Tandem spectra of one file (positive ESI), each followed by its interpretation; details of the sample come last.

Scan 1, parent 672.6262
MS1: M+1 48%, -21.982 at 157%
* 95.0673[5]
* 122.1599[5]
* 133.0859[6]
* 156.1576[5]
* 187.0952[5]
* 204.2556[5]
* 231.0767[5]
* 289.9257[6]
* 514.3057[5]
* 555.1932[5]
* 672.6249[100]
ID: Ion formula C42H83NNaO3+; adduct and structure open. Another ion of the same compound would help confirm this. Eluted at 9.3 min. CE 23.

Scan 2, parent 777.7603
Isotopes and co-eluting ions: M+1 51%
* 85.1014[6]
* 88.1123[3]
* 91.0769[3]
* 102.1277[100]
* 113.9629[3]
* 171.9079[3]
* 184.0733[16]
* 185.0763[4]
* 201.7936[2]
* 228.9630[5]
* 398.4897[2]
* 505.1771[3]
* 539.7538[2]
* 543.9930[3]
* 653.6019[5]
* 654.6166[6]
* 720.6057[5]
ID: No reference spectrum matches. No confident formula. Eluted at 9.3 min. CE 23.

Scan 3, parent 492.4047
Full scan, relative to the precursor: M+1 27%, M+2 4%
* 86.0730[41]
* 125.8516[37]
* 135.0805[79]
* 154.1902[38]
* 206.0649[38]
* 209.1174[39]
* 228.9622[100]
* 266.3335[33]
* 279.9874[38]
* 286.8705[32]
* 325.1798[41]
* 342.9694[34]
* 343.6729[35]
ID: Tentative composition C30H54NO4+. A better scan would help confirm this. Some main peaks are unassigned, so the spectrum may be mixed. Eluted at 9.3 min. CE 23.

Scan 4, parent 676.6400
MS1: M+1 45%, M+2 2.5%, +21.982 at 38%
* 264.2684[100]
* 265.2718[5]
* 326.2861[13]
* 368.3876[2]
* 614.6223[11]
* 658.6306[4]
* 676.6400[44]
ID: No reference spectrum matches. Formula candidates: C47H82NO+ (score 0.48, explains 58%). Eluted at 9.3 min. CE 23.

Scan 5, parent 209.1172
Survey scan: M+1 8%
* 135.0804[79] [C9H11O+ (C3H6O2 lost)]
* 209.1172[100] [precursor]
ID: Ion C12H17O3+, likely [M+H]+ of C12H16O3; structure open. Eluted at 9.3 min. CE 23.

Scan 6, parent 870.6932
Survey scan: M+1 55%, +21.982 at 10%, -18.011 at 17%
* 184.0732[100] [C5H15NO4P+]
* 870.6940[25] [precursor]
ID: Lipid PC 42:2 (C50H96NO8P, [M+H]+); chains and positions are not fixed. A better scan would help confirm this. Eluted at 9.3 min. CE 23.

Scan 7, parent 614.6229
* 264.2684[100] [C18H34N+]
* 368.3884[2]
* 614.6227[20] [precursor]
ID: Tentative composition C42H80NO+. The spectrum may be mixed. Eluted at 9.3 min. CE 23.

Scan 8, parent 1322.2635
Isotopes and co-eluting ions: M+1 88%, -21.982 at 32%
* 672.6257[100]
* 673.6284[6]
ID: Tentative composition C84H166N2NaO6+. A better scan would help confirm this. Some main peaks are unassigned, so the spectrum may be mixed. Eluted at 9.3 min. CE 23.

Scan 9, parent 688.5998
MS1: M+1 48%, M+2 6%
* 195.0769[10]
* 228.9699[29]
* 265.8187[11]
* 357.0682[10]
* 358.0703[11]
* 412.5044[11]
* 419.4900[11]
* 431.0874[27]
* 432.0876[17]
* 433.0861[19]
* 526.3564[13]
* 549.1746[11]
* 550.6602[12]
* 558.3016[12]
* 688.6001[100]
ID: Tentative composition C42H83KNO3+. Another ion of the same compound would help confirm this. Some main peaks are unassigned, so the spectrum may be mixed. Eluted at 9.3 min. CE 23.

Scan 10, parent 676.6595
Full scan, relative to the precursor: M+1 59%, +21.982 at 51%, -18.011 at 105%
* 228.9713[4]
* 264.2684[100] [C18H34N+]
* 326.2858[8]
* 614.6238[10] [C42H80NO+ (C2H6O2 lost)]
* 658.6471[11]
ID: Tentatively the lipid Cer 44:2;O2 (C44H85NO3, [M+H]+). Eluted at 9.3 min. CE 23.

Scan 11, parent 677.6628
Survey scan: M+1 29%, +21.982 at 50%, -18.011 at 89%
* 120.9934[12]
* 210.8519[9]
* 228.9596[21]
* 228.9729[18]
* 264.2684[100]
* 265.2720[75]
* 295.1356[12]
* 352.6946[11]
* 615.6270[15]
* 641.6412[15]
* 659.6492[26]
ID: Tentative composition C44H86NO3+. The selected precursor is its M+1 isotope peak. Eluted at 9.3 min. CE 23.

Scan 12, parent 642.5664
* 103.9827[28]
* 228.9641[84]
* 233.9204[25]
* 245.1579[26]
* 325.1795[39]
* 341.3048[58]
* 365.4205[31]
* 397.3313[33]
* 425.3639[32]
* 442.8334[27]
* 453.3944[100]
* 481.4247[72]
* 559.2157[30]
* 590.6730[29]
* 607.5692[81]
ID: Ion C38H76NO6+, likely [M+NH4]+ of C38H72O6; structure open. The spectrum may be mixed. Eluted at 9.4 min. CE 23.

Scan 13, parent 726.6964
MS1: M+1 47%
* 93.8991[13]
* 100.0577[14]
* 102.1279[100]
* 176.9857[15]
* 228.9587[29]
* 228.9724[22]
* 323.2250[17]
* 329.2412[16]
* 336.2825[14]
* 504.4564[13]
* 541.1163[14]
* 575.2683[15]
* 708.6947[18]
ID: Tentatively the lipid Cer 45:0;O4 (C45H91NO5, [M+H]+). Eluted at 9.4 min. CE 23.

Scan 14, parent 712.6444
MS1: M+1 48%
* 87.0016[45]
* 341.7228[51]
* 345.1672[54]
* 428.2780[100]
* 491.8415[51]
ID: Tentative composition C43H86NO6+. A better scan would help confirm this. Eluted at 9.4 min. CE 23.

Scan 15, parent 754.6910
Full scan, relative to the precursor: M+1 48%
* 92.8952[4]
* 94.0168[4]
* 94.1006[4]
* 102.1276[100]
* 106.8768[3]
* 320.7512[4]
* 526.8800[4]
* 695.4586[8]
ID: Tentative composition C46H92NO6+. Eluted at 9.4 min. CE 23.

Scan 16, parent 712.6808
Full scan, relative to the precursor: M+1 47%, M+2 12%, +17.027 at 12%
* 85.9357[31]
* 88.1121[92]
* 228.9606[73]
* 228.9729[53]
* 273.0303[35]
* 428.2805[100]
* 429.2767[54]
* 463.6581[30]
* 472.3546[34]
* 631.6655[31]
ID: Tentative composition C44H90NO5+. Eluted at 9.4 min. CE 23.

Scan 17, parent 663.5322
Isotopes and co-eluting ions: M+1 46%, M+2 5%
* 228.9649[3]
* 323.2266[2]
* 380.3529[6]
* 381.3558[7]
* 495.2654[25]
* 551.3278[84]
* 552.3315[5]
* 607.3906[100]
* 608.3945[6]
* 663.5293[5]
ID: Ion formula C39H76KO5+; adduct and structure open. Another ion of the same compound would help confirm this. Some main peaks are unassigned, so the spectrum may be mixed. Eluted at 9.4 min. CE 23.

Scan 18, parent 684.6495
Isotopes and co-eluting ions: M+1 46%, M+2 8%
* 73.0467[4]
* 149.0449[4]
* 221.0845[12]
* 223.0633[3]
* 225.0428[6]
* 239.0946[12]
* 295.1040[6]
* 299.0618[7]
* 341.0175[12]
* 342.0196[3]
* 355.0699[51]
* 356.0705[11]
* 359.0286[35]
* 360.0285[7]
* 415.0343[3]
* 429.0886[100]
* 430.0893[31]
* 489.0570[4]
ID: Tentative composition C42H86NO5+. The call may need more than this one scan. Some main peaks are unassigned, so the spectrum may be mixed. Eluted at 9.4 min. CE 23.

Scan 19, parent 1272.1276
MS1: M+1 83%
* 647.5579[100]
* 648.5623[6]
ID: Tentative composition C78H152NaO10+. Some main peaks are unassigned, so the spectrum may be mixed. Eluted at 9.4 min. CE 23.

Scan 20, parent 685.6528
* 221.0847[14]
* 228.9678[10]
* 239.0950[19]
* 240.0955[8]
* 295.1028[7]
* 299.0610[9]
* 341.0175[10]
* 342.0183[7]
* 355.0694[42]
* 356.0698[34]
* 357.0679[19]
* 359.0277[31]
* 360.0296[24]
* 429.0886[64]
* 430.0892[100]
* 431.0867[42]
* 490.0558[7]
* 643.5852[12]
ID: Reads as siloxane background ion. The spectrum may be mixed. Eluted at 9.4 min. CE 23.

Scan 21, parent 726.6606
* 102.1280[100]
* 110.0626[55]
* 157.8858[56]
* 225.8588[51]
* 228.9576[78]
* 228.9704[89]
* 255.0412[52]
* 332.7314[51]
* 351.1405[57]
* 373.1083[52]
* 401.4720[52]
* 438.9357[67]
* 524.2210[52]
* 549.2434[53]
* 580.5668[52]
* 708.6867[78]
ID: Tentative composition C44H88NO6+. Some main peaks are unassigned, so the spectrum may be mixed. The spectrum may be mixed. Eluted at 9.4 min. CE 23.

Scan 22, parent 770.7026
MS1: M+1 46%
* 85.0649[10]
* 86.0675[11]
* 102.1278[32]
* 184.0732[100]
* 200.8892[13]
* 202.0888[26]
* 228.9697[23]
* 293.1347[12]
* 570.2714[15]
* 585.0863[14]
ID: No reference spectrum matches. No confident formula. Eluted at 9.4 min. CE 23.

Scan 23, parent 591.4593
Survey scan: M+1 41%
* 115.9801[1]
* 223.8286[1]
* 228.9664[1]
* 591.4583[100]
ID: Ion formula C34H64NaO6+; adduct and structure open. Another ion of the same compound would help confirm this. Eluted at 9.5 min. CE 23.

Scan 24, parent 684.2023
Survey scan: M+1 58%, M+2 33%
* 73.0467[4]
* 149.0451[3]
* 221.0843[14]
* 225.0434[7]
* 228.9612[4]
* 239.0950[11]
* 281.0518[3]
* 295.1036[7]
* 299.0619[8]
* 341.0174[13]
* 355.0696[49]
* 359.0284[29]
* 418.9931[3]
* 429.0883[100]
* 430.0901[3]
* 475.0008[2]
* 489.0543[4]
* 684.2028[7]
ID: Reads as siloxane background ion. Eluted at 9.5 min. CE 23.

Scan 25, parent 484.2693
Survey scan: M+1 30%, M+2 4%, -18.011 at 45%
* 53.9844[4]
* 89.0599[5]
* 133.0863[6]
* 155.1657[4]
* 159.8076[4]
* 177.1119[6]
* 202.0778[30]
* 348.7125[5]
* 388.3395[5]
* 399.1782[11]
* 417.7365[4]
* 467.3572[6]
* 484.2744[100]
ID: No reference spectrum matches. No confident formula. Eluted at 9.5 min. CE 23.

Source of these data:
Species: Homo sapiens
MS platform: Thermo Orbitrap Exploris 240
This injection: strain: HFF-hTERT fibroblasts; treatment: mock infection; time: 72 hours post infection; material: cultured fibroblast cells; chromatography: Reversed phase; Phenomenex Kinetex C18 (100 x 2.1mm,2.6um)
Data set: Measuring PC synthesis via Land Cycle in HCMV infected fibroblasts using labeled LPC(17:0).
